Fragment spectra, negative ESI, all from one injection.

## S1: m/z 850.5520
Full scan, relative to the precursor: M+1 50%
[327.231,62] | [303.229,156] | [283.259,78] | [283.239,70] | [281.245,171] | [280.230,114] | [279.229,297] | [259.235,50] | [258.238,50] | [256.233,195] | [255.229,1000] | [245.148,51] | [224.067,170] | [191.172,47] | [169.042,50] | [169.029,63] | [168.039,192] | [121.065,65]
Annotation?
Assigned ions: 303.229 C20H31O2-, 279.229 C18H31O2-, 255.229 C16H31O2-, 224.067 C7H15NO5P-. Likely the lipid PC 38:6 (C46H80NO8P, [M+HCOO]-). Estimated probability 0.74. Eluted at 11.0 min. CE 66.

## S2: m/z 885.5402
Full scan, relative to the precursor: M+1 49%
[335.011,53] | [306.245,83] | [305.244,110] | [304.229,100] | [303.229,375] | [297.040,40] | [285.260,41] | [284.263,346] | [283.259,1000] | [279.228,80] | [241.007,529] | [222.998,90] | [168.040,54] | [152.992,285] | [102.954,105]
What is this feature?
Main product ions: 305.244 C20H33O2-, 303.229 C20H31O2-, 297.040 C16H9O6-. Composition C47H82O13P-; not identified further. Eluted at 12.0 min. CE 68.

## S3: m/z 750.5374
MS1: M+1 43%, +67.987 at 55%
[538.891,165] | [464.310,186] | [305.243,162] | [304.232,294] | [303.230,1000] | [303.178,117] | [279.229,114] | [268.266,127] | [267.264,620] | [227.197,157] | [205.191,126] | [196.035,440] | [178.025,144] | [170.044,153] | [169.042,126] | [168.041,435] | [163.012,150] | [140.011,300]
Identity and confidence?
Fragment formulas: 464.310 C23H47NO6P-, 303.230 C20H31O2-, 170.044 C7H8NO4-, 140.011 C2H7NO4P-. A weak lead: PE O-38:5, C43H78NO7P, [M-H]-. Eluted at 11.0 min. CE 58.

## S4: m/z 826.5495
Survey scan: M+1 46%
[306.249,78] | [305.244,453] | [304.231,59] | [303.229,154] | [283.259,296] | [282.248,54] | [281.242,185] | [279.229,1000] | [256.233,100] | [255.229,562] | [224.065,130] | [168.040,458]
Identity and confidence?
Composition C45H81NO10P-; not identified further. Much of the strong signal is not assigned to this ion. Eluted at 11.4 min. CE 64.

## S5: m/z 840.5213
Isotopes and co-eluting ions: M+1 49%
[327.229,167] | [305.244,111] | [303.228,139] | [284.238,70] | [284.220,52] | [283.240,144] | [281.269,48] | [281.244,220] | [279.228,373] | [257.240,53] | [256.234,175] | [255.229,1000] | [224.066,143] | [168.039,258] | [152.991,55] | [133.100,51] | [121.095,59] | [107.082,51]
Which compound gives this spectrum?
Not annotated. Eluted at 11.0 min. CE 65.

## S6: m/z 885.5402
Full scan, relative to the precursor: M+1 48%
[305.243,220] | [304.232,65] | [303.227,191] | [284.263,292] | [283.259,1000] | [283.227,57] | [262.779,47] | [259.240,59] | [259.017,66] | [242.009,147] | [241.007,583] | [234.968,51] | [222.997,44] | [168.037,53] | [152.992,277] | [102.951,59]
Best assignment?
Composition C47H82O13P-; not identified further. Eluted at 11.9 min. CE 68.

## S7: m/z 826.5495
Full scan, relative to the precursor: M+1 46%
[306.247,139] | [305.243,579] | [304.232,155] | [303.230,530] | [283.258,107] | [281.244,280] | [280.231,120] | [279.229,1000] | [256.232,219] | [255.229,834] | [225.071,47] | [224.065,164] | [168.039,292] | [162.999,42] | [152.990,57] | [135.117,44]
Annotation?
Fragments: 303.230 C20H31O2-, 279.229 C18H31O2-, 135.117 C10H15-. Likely formula C44H80NO8P ([M+HCOO]-, ion C45H81NO10P-). Eluted at 11.3 min. CE 64.

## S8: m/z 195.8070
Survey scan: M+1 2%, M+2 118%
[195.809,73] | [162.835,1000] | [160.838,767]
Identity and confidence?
Likely inorganic or metal-containing ion. Estimated probability 0.80. Eluted at 11.7 min. CE 13.2.

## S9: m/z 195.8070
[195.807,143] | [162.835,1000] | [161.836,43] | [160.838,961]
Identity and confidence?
Likely inorganic or metal-containing ion. Estimated probability 0.80. Eluted at 12.0 min. CE 13.2.

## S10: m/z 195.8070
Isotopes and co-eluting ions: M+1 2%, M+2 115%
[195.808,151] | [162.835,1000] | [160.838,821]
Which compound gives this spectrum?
Likely inorganic or metal-containing ion. Estimated probability 0.80. Eluted at 12.2 min. CE 13.2.

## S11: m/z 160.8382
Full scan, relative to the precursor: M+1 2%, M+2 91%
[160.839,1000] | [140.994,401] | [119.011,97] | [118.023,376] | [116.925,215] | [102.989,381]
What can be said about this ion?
Likely inorganic or metal-containing ion. This scan alone may not settle the call. Estimated probability 0.73. Eluted at 12.5 min. CE 10.4.

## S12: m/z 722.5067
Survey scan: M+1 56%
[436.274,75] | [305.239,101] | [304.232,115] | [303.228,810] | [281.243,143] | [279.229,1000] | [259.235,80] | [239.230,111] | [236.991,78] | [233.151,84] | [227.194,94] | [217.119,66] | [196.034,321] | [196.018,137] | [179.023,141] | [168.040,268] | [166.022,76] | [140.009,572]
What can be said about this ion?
Unknown. Eluted at 11.0 min. CE 55.

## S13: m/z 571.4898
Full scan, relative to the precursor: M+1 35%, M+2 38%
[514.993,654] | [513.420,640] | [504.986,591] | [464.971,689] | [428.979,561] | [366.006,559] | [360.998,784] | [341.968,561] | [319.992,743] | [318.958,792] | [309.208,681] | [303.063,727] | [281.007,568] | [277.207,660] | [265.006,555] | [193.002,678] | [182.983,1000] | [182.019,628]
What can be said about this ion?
Tentative composition C34H67O6-. Much of the strong signal is not assigned to this ion. Eluted at 12.2 min. CE 43.

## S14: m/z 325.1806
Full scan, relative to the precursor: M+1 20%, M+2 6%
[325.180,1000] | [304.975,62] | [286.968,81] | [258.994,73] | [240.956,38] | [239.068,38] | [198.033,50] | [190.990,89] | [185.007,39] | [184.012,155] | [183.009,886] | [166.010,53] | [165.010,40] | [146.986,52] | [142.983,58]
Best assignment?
Tentative composition C21H25O3-. This scan alone may not settle the call. Eluted at 11.0 min. CE 24.

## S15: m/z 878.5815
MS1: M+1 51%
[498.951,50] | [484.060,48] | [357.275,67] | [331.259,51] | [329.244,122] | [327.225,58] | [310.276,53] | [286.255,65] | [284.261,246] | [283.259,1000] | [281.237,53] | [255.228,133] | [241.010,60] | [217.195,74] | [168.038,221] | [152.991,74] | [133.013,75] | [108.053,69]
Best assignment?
Tentative composition C47H86NNaO10P-. Another ion of the same compound would help confirm this. Much of the strong signal is not assigned to this ion. Eluted at 11.6 min. CE 68.

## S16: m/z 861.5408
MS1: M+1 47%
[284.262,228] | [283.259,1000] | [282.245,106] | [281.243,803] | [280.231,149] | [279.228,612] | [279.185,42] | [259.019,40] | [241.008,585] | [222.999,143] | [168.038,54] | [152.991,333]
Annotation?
Tentative composition C45H82O13P-. Much of the strong signal is not assigned to this ion. Eluted at 11.6 min. CE 66.

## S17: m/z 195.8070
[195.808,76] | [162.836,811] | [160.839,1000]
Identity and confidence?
Likely inorganic or metal-containing ion. Estimated probability 0.80. Eluted at 11.9 min. CE 13.2.

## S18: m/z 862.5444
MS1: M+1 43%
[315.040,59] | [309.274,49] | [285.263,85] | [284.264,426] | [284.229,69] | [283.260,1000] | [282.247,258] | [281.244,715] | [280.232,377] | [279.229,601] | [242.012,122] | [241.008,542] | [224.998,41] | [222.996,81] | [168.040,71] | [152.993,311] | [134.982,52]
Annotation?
Tentative composition C45H82O13P-. The selected precursor is its M+1 isotope peak. Eluted at 11.3 min. CE 67.

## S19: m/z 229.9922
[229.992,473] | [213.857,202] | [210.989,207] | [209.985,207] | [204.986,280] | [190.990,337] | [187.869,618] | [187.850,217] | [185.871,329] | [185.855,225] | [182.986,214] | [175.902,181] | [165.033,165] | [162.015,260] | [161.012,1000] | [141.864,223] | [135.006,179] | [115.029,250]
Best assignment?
Precursor loses HF to 209.985. Eluted at 12.5 min. CE 16.

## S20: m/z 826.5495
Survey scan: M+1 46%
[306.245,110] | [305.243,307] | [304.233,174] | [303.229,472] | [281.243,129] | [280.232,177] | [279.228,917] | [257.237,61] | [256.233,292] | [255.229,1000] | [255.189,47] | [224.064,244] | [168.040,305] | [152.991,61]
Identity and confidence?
Composition C45H81NO10P-; not identified further. Eluted at 11.0 min. CE 64.

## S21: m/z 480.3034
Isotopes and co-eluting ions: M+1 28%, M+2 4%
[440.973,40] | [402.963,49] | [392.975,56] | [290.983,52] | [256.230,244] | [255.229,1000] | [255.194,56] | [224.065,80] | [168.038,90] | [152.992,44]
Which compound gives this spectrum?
Likely formula C25H43N3O6 ([M-H]-, ion C25H42N3O6-). This scan alone may not settle the call. Estimated probability 0.70. Eluted at 12.0 min. CE 36.
Candidates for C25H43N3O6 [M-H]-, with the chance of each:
  P-Ara-C, CCCCCCCCCCCCCCCC(=O)OCC1OC(n2ccc(N)nc2=O)C(O)C1O, p=27%
  CCCCCCCCCCCCCCCC(=O)OC1C(O)C(CO)OC1n1ccc(N)nc1=O, p=5%
  CCCCCCCCCCCCCCCC(=O)OC1C(CO)OC(n2ccc(N)nc2=O)C1O, p=4%
  not listed, p=64%

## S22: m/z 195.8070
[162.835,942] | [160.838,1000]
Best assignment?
Likely inorganic or metal-containing ion. Estimated probability 0.80. Eluted at 12.6 min. CE 13.2.

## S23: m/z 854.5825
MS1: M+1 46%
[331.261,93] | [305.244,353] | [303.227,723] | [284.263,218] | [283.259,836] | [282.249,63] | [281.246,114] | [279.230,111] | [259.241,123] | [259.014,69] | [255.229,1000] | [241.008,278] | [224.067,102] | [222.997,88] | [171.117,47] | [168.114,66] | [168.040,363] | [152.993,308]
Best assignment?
Main product ions: 259.241 C19H31-, 255.229 C16H31O2-. A weak lead: PC 38:4, C46H84NO8P, [M+HCOO]-. Eluted at 11.3 min. CE 65.9.

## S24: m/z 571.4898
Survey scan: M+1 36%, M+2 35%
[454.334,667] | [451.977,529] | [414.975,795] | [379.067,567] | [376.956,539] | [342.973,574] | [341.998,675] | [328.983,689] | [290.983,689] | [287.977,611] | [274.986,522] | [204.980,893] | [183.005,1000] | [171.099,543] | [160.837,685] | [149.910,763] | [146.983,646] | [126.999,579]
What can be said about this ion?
Tentative composition C34H67O6-. Much of the strong signal is not assigned to this ion. Eluted at 12.4 min. CE 43.

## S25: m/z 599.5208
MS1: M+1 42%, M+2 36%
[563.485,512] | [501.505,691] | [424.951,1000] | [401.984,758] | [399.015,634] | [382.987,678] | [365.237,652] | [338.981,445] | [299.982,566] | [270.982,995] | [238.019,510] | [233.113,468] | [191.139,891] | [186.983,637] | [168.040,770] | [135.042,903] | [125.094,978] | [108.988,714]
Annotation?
Tentative composition C36H71O6-. This scan alone may not settle the call. Much of the strong signal is not assigned to this ion. Eluted at 11.0 min. CE 45.5.

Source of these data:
Species: Homo sapiens
MS platform: Agilent 6550 QTOF
Preparation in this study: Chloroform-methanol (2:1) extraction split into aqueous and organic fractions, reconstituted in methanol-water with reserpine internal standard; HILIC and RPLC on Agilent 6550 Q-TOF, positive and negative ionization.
Material: follicular fluid
Clinical group: unexplained infertility
Method: RPLC negative mode
Sample metadata: fertility status: UI; sample source: Follicular fluid
Study: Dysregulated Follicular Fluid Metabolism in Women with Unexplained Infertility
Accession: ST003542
